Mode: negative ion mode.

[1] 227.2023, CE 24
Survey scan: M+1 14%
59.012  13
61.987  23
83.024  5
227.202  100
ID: Ion formula probably C14H27O2-. Possibly formed in the source. It comes off at 13.4 min.

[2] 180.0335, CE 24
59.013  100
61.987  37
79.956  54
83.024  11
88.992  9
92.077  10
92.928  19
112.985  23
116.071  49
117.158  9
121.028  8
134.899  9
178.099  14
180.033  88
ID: No formula scored well. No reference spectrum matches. It comes off at 13.4 min.

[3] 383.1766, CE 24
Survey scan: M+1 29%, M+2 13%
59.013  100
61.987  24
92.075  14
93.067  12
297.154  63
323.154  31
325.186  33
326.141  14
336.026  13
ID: Neutral losses: C2H4O2 to 323.154. Ranked ion formulas (unconfirmed): C22H24FN2O3-, score 0.20. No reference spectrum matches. It comes off at 13.4 min.

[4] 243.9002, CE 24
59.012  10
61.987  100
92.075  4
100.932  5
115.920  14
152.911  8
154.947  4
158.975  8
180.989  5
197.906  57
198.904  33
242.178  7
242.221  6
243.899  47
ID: Likely inorganic or metal-containing ion. It comes off at 13.4 min.

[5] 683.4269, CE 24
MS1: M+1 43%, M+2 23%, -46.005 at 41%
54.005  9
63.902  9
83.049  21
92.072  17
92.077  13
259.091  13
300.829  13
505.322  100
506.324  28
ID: Ranked ion formulas (unconfirmed): C32H64N2O11P-, score 0.09. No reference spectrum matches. It comes off at 13.4 min.

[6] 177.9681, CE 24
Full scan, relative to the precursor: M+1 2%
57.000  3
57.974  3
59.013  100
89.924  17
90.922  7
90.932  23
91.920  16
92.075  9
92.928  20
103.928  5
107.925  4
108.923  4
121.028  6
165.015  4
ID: Likely inorganic or metal-containing ion. It comes off at 13.5 min.

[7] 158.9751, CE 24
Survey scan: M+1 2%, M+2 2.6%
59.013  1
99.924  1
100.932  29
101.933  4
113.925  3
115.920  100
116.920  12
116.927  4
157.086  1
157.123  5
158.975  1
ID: Likely inorganic or metal-containing ion. It comes off at 13.5 min.

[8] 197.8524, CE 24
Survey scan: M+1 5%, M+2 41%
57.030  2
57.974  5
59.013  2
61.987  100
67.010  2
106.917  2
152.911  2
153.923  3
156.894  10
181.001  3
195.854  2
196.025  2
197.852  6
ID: Likely inorganic or metal-containing ion. It comes off at 13.4 min.

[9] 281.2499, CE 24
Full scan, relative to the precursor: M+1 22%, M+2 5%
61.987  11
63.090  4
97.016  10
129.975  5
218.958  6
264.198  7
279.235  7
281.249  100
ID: Ion formula probably C18H33O2-. It comes off at 13.4 min.

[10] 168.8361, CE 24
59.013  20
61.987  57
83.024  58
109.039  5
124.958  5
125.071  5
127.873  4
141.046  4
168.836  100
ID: No formula scored well. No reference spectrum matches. It comes off at 13.4 min.

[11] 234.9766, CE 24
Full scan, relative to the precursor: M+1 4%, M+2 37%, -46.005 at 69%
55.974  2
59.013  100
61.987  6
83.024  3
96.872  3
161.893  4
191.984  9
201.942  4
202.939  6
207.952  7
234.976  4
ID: Ranked ion formulas (unconfirmed): C6H4ClN2O6-, score 0.50. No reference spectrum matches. It comes off at 13.5 min.

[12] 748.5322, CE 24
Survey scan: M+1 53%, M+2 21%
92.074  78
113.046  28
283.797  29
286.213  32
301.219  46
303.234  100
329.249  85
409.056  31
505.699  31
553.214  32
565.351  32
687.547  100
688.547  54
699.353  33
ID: The ion is C43H75NO7P-. This scan alone may not settle the call. It comes off at 13.4 min.

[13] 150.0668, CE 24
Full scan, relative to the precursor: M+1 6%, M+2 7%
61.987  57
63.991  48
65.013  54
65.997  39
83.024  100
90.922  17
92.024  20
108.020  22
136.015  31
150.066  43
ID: Neutral losses: C3H6 to 108.020. No formula scored well. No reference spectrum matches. It comes off at 13.5 min.

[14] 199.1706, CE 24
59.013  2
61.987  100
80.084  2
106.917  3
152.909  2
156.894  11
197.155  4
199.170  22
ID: Likely inorganic or metal-containing ion. The spectrum may be mixed. It comes off at 13.5 min.

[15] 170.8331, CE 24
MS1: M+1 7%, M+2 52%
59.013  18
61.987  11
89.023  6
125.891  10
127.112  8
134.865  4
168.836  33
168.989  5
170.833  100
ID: No formula scored well. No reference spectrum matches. It comes off at 13.4 min.

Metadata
Sample origin: Homo sapiens
Instrument: Thermo Q Exactive Orbitrap
Sample: genotype: IFITM3 overexpression; material: cultured cells; strain: K562; chromatography: Reversed phase; ACQUITY UPLC HSS T3 (150 x 2.1mm,1.8um); group: K562 Oe-IFITM3
Project: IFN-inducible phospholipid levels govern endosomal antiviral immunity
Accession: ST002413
